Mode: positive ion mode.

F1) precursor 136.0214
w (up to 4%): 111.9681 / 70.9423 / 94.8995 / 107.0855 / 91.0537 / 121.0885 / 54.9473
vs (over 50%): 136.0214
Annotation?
Reads as inorganic or metal-containing ion. Confidence 0.80. Eluted at 545 s.

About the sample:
Acquired on: Q Exactive
Run type: blank
Method: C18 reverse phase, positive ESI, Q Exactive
Study: ABX 3D Mouse Plates 17-21
